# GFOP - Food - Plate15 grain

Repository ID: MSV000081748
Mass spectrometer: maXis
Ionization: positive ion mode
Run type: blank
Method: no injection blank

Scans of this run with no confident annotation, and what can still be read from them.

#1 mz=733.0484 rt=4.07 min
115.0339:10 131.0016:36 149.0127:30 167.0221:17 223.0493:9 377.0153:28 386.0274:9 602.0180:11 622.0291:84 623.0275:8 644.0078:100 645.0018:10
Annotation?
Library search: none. Candidate ion formulas, none certain: C17H27N4O24P2+ (score 0.32, explains 95%).

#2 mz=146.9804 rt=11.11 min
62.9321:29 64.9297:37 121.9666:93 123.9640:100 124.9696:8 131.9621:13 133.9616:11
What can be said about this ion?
Likely inorganic or metal-containing ion.

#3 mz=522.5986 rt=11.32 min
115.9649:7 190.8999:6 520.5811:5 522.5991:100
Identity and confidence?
Tentative composition C36H76N+.

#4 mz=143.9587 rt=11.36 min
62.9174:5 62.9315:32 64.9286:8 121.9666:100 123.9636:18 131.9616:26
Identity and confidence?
Likely inorganic or metal-containing ion.

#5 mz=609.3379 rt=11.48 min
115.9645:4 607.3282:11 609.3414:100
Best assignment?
Tentative composition C34H50NaO8+. A better scan would help confirm this.

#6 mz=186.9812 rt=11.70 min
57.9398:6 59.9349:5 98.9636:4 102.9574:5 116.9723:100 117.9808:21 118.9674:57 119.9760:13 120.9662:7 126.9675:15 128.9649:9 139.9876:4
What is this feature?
Likely inorganic or metal-containing ion.

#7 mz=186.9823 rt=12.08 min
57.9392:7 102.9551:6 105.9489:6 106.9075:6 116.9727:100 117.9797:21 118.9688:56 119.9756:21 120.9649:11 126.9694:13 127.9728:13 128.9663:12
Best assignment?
Likely inorganic or metal-containing ion.

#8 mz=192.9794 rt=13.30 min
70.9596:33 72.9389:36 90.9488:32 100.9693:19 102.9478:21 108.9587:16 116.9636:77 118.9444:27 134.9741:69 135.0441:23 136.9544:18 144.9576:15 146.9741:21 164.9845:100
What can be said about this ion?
Likely inorganic or metal-containing ion.

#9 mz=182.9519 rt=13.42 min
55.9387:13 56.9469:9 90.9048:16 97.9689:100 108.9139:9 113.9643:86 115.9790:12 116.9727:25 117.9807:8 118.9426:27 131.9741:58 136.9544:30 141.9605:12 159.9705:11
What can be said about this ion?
Likely inorganic or metal-containing ion.
